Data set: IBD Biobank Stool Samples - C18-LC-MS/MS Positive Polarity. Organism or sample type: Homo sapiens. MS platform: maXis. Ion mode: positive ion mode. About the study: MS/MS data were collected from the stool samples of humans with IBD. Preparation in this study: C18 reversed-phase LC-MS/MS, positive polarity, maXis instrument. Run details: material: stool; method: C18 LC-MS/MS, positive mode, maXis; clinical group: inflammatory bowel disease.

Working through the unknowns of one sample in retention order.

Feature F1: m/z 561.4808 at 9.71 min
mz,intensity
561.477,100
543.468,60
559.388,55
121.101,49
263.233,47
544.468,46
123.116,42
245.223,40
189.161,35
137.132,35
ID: Mass differences fit H2O to 543.468. Small ions: 137.132 C10H17+, 121.101 C9H13+.

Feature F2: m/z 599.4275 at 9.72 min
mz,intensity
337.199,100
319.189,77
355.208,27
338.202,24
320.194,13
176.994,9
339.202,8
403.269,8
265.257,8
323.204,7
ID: Unassigned.

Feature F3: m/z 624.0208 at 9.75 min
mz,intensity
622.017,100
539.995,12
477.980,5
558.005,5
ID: Likely inorganic or metal-containing ion.

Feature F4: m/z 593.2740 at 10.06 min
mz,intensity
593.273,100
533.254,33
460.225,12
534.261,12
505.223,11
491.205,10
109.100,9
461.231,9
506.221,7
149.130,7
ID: Mass differences fit C2H4O2 to 533.254, C5H8O4 to 461.231. Small ions: 109.100 C8H13+.

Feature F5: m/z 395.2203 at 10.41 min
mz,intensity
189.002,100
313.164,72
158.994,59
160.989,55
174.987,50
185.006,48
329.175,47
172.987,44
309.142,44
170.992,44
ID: Unassigned.

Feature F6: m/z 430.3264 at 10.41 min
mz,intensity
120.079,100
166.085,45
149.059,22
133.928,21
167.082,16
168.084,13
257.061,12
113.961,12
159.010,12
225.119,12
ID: No confident match or formula.

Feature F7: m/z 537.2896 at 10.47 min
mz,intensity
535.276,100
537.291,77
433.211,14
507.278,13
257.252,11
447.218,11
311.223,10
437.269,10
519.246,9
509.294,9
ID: Mass differences fit CH2O to 507.278.

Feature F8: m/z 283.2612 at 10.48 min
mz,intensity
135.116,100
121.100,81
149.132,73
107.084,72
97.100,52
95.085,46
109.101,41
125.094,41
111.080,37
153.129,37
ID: Likely formula C18H34O2 ([M+H]+, ion C18H35O2+).
Assigned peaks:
  m/z 95.085 C7H11+
  m/z 97.100 C7H13+
  m/z 107.084 C8H11+
  m/z 109.101 C8H13+
  m/z 111.080 C7H11O+
  m/z 121.100 C9H13+
  m/z 135.116 C10H15+
  m/z 149.132 C11H17+

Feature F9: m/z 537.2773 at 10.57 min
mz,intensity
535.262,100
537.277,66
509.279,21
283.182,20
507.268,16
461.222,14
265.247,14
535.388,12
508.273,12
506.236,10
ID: Mass differences fit CH2O to 507.268, CH5N to 506.236.

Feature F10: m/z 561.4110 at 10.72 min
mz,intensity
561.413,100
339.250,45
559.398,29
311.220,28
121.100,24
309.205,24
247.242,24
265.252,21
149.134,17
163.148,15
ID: Small ions: 163.148 C12H19+.

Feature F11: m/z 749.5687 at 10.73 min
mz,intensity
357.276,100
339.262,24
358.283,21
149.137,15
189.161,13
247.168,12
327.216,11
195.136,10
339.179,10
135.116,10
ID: Ion formula probably C48H77O6+.
Assigned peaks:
  m/z 135.116 C10H15+
  m/z 247.168 C16H23O2+
  m/z 327.216 C18H31O5+
  m/z 339.179 C18H27O6+
  m/z 357.276 C24H37O2+

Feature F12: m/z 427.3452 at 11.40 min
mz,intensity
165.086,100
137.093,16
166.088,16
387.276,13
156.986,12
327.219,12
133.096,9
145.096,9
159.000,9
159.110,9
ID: Small ions: 145.096 C6H13N2O2+, 133.096 C5H13N2O2+.

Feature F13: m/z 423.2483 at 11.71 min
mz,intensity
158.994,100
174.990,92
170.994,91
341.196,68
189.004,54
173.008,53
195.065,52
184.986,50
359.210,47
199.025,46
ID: Not annotated.

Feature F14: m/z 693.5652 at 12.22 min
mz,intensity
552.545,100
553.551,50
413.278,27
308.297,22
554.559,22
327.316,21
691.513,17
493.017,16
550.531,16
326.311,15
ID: Mass differences fit C2H8NO4P to 552.545.

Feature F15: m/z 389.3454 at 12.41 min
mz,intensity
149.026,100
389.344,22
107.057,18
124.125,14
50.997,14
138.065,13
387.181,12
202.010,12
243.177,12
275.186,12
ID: No annotation.

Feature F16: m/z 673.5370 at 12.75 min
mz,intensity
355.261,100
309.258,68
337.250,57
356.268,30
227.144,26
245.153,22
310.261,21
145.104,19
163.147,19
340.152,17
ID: Tentatively CCCCCCCCC=CCCCCCCCC(=O)OC1CCC2(C)C(C1)CC(O)C1C2CC(O)C2(C)C(C(C)CCC(=O)O)CCC12 or a related isomer (C42H72O6, [M+H]+). Likely class: Steroids and steroid derivatives.
Assigned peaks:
  m/z 163.147 C12H19+
  m/z 227.144 C16H19O+
  m/z 245.153 C16H21O2+
  m/z 309.258 C23H33+
  m/z 337.250 C24H33O+
  m/z 355.261 C24H35O2+
  m/z 356.268 C24H36O2+•

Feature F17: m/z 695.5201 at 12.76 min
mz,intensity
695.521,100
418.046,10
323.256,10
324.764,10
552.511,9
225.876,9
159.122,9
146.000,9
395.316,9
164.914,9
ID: Ion formula probably C42H72NaO6+. Another ion of the same compound would help confirm this.

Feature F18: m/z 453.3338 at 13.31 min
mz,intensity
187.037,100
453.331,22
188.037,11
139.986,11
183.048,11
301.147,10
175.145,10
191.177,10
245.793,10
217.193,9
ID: Ion formula probably C30H45O3+.

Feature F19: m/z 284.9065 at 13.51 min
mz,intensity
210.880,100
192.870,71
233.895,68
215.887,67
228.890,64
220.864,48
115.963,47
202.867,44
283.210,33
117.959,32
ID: Likely inorganic or metal-containing ion. A better scan would help confirm this.

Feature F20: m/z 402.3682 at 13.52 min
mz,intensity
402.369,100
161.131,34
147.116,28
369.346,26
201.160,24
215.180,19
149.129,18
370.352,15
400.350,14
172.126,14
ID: Small ions: 147.116 C11H15+. Candidate ion formulas, none certain: C22H48N3O3+ (65% of fragment height).

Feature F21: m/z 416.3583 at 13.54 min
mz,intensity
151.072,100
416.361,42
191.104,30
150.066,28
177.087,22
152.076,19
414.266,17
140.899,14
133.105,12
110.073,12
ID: No confident match or formula.
